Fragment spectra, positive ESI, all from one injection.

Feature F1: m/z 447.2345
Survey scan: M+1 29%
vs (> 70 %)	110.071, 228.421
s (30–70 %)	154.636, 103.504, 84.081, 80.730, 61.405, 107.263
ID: Ion formula probably C21H31N6O5+. Some main peaks are unassigned, so the spectrum may be mixed. Retention time: 1000 s. CE 50.

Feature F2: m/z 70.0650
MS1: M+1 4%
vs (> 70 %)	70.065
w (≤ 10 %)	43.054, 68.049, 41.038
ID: Ion formula C4H8N+; adduct and structure open. Estimated probability 0.99. Retention time: 999 s. CE 50.
Annotated peaks: m/z 41.038 C3H5+ (loss of CH3N); m/z 43.054 C3H7+ (loss of HCN); m/z 70.065 C4H8N+ precursor

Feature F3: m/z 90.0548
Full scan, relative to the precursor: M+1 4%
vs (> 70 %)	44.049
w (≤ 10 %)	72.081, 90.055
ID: [M+H]+ of C3H7NO2; best candidate, uncertain: Alanine, CC(N)C(=O)O. Class: Carboxylic acids and derivatives. Estimated probability 0.51. Retention time: 997 s. CE 50.
Possible structures for C3H7NO2 [M+H]+ (probability): 0.51 Alanine, CC(N)C(=O)O; 0.13 Sarcosine, CNCC(=O)O; 0.36 none of these
Annotated peaks: m/z 44.049 C2H6N+ (loss of CH2O2); m/z 90.055 C3H8NO2+ precursor

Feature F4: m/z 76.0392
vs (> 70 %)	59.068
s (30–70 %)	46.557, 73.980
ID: Ion formula probably C2H6NO2+. A better scan would help confirm this. Some main peaks are unassigned, so the spectrum may be mixed. Retention time: 996 s. CE 50.

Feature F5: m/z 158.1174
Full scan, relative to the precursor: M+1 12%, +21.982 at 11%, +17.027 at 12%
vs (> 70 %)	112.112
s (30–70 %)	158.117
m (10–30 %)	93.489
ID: Ion formula C8H16NO2+; adduct and structure open. Class: Carboxylic acids and derivatives. A better scan would help confirm this. Estimated probability 0.98. Retention time: 999 s. CE 50.
Annotated peaks: m/z 112.112 C7H14N+ (loss of CH2O2); m/z 158.117 C8H16NO2+ precursor

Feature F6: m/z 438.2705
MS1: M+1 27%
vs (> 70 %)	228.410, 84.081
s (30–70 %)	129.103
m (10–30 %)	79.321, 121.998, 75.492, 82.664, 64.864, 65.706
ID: Likely formula C21H35N5O5 ([M+H]+, ion C21H36N5O5+). Some main peaks are unassigned, so the spectrum may be mixed. Retention time: 999 s. CE 50.

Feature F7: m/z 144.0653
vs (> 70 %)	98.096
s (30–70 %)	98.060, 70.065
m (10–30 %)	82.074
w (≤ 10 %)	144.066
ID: Ion formula C6H10NO3+; adduct and structure open. Some main peaks are unassigned, so the spectrum may be mixed. The spectrum may be mixed. Retention time: 999 s. CE 50.

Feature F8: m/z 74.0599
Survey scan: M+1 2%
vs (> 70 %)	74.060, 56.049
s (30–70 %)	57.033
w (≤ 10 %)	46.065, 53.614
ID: Likely formula C3H7NO ([M+H]+, ion C3H8NO+). Estimated probability 0.89. Retention time: 1001 s. CE 50.
Possible structures for C3H7NO [M+H]+ (probability): 0.39 Aminoacetone, CC(=O)CN; 0.09 Propanamide, CCC(N)=O; 0.03 2-aminoprop-2-en-1-ol, C=C(N)CO; 0.49 none of these
Annotated peaks: m/z 46.065 C2H8N+ (loss of CO); m/z 56.049 C3H6N+ (loss of H2O); m/z 57.033 C3H5O+ (loss of NH3); m/z 74.060 C3H8NO+ precursor

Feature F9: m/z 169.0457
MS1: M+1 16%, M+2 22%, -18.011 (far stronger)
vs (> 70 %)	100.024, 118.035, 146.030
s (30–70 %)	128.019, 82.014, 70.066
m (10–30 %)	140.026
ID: Probably not a sample metabolite as such: magnesium adduct ion, MgC5H9N2O3+. Estimated probability 0.91. Retention time: 1001 s. CE 50.

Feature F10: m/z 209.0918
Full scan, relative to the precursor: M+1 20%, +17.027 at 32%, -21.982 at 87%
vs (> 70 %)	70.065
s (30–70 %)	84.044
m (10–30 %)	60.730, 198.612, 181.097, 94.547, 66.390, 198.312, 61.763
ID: Ion formula C10H13N2O3+; adduct and structure open. Class: Carboxylic acids and derivatives. Estimated probability 1.00. Retention time: 996 s. CE 50.
Possible structures (probability): 0.21 1,7-diazatricyclo[7.3.0.03,7]dodecane-2,6,8-trione, O=C1C2CCC(=O)N2C(=O)C2CCCN12 as [M+H]+; 0.10 Cyclo(Pro-Glu), O=C(O)CCC1NC(=O)C2CCCN2C1=O as [M+H-H2O]+; 0.06 PyroGlu-Pro, O=C1CCC(C(=O)N2CCCC2C(=O)O)N1 as [M+H-H2O]+; 0.63 none of these
Annotated peaks: m/z 70.065 C4H8N+; m/z 84.044 C4H6NO+; m/z 181.097 C9H13N2O2+ (loss of CO)

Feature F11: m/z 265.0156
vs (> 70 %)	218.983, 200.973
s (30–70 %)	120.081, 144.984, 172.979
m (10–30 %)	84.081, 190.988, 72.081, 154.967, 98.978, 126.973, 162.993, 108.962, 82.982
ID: Likely inorganic or metal-containing ion. Estimated probability 0.80. Retention time: 1001 s. CE 50.

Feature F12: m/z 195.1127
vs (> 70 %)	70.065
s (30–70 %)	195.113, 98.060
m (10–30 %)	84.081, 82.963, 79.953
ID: Likely formula C10H14N2O2 ([M+H]+, ion C10H15N2O2+). Estimated probability 0.78. The spectrum may be mixed. Retention time: 998 s. CE 50.
Possible structures for C10H14N2O2 [M+H]+ (probability): 0.41 O=C1C2CCCN2C(=O)C2CCCN12; 0.59 none of these
Annotated peaks: m/z 70.065 C4H8N+; m/z 84.081 C5H10N+; m/z 98.060 C5H8NO+ (loss of C5H7NO); m/z 195.113 C10H15N2O2+ precursor

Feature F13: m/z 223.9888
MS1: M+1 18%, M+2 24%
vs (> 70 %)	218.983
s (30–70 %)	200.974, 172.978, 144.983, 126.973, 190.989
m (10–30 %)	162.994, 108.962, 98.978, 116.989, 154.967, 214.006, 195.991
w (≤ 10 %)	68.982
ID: Likely inorganic or metal-containing ion. Estimated probability 0.80. Retention time: 1001 s. CE 50.

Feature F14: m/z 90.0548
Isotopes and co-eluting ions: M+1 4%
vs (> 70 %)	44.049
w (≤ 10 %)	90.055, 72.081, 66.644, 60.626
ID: [M+H]+ of C3H7NO2; best candidate, uncertain: Alanine, CC(N)C(=O)O. Estimated probability 0.51. Retention time: 1001 s. CE 50.
Possible structures for C3H7NO2 [M+H]+ (probability): 0.51 Alanine, CC(N)C(=O)O; 0.13 Sarcosine, CNCC(=O)O; 0.36 none of these
Annotated peaks: m/z 44.049 C2H6N+ (loss of CH2O2); m/z 90.055 C3H8NO2+ precursor

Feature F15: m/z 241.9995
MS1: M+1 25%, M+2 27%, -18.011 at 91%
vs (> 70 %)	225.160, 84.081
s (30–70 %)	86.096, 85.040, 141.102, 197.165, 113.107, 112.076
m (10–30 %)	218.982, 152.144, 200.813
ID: No confident formula. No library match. Retention time: 1001 s. CE 50.

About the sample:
Sample origin: Escherichia coli
Mass spectrometer: Thermo Orbitrap Exploris 240
Strain: clinical isolate
Material: culture supernatant
Dose: 4x MIC
Time: 4 h
Title: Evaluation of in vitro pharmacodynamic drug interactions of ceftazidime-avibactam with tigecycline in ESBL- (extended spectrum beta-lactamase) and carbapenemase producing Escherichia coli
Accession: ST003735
